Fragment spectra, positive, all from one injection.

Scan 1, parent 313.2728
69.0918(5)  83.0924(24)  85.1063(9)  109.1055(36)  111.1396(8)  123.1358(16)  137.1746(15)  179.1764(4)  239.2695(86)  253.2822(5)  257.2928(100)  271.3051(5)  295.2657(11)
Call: Tentative composition C19H37O3+. Some main peaks are unassigned, so the spectrum may be mixed. Eluted at 61.9 min.

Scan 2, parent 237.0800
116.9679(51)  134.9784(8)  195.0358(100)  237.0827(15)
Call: Likely calcium adduct ion: CaC8H21O3S+. Eluted at 61.9 min.

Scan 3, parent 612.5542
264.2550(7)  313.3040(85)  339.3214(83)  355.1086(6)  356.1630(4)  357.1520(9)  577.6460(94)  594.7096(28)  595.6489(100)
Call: The ion is C37H74NO5+. This scan alone may not settle the call. Some main peaks are unassigned, so the spectrum may be mixed. Eluted at 62.0 min.

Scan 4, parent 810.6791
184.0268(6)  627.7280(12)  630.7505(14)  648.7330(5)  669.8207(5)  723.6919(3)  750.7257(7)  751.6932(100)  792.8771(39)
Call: Tentative composition C48H92NO8+. This ion alone may not settle the call. Some main peaks are unassigned, so the spectrum may be mixed. Eluted at 62.0 min.

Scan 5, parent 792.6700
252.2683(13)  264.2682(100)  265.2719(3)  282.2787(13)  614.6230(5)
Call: Probably HexCer 42:2;O2, C48H91NO8, as [M+H-H2O]+. Eluted at 62.1 min.
Annotated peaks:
  614.6230 = C42H80NO+
  282.2787 = C18H36NO+
  264.2682 = C18H34N+
  252.2683 = C17H34N+

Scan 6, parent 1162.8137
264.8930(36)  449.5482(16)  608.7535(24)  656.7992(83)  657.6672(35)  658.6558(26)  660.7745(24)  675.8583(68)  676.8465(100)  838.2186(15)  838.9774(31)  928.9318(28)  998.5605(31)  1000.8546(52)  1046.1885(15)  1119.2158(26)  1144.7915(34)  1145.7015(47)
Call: Tentative composition C62H116NO18+. Eluted at 62.1 min.

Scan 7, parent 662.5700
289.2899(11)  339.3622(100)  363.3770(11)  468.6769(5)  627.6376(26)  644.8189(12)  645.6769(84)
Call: Tentative composition C41H76NO5+. Eluted at 62.1 min.

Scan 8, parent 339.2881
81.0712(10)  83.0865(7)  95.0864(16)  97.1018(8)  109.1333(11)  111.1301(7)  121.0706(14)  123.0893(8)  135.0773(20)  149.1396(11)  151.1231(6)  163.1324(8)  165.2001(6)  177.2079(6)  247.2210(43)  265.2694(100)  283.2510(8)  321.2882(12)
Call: The ion is C21H39O3+. This scan alone may not settle the call. Some main peaks are unassigned, so the spectrum may be mixed. Eluted at 62.1 min.

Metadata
Organism or sample type: Homo sapiens
Instrument: LTQ Orbitrap Velos
Material: primary human airway epithelial cells
Extract: MPLEx chloroform/methanol, organic phase
Time: 48 h
Treatment: mock infection
Method: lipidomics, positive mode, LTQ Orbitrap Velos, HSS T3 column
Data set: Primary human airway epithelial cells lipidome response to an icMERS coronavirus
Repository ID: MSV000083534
